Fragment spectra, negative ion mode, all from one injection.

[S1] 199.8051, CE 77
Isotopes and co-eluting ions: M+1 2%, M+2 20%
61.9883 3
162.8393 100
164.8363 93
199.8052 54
Likely inorganic or metal-containing ion. This scan alone may not settle the call. Observed at 463 s.

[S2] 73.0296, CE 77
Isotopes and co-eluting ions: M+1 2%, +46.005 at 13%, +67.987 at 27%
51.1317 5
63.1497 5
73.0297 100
The ion is C3H5O2-. This scan alone may not settle the call. Observed at 470 s.

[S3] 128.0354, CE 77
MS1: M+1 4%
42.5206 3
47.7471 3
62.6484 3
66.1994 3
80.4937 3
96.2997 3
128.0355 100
The ion is C5H6NO3-. This scan alone may not settle the call. Observed at 467 s.

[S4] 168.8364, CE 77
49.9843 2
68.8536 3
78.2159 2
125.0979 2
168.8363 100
Likely inorganic or metal-containing ion. This scan alone may not settle the call. Observed at 469 s.

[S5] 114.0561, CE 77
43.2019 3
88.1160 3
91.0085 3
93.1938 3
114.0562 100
Ion formula probably C5H8NO2-. This scan alone may not settle the call. Observed at 465 s.

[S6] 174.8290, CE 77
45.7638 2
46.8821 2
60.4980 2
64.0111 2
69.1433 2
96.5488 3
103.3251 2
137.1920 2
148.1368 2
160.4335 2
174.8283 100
Likely inorganic or metal-containing ion. This scan alone may not settle the call. Observed at 465 s.

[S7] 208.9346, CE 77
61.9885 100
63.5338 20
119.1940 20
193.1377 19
Ion formula probably C5H3Cl2N2OS-. This scan alone may not settle the call. Some main peaks are unassigned, so the spectrum may be mixed. Observed at 467 s.

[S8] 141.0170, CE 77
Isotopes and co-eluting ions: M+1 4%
59.0139 100 C2H3O2-
Ion formula probably C4H6NaO4-. This ion alone may not settle the call. Observed at 466 s.

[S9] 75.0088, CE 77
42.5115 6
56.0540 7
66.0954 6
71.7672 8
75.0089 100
The ion is C2H3O3-. This scan alone may not settle the call. Observed at 468 s.

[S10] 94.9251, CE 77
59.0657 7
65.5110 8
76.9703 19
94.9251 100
Likely inorganic or metal-containing ion. This scan alone may not settle the call. Observed at 467 s.

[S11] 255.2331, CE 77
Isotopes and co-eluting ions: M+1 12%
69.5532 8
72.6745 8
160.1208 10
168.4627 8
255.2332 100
Ion formula probably C16H31O2-. This scan alone may not settle the call. Observed at 469 s.

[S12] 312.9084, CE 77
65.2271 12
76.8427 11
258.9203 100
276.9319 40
Reads as silver adduct ion (AgC8H4N3O2S-). Observed at 468 s.

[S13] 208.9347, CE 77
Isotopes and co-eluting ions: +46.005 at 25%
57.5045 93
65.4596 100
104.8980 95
Likely inorganic or metal-containing ion. This scan alone may not settle the call. Observed at 470 s.

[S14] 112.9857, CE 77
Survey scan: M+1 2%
41.9986 25
51.4811 5
68.9959 100 CF3-
70.8285 4
76.7346 4
112.9861 6 C2F3O2- (precursor)
Tentatively Trifluoroacetic acid, O=C(O)C(F)(F)F (C2HF3O2, [M-H]-). Class: Carboxylic acids and derivatives. Observed at 470 s.
Structure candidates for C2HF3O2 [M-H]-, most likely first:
- Trifluoroacetic acid, O=C(O)C(F)(F)F: 0.64
- something else: 0.36

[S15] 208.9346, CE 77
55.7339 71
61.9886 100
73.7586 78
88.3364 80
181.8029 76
Ion formula probably C5H3Cl2N2OS-. This scan alone may not settle the call. Some main peaks are unassigned, so the spectrum may be mixed. Observed at 466 s.

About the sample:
Sample origin: Escherichia coli
MS platform: Thermo Orbitrap Exploris 240
Preparation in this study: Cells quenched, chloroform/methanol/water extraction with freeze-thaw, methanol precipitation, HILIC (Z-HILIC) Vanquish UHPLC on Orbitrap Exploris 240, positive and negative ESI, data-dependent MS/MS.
This injection: treatment: untreated growth control; material: bacterial cell pellet; time: 4 h; strain: clinical isolate
Data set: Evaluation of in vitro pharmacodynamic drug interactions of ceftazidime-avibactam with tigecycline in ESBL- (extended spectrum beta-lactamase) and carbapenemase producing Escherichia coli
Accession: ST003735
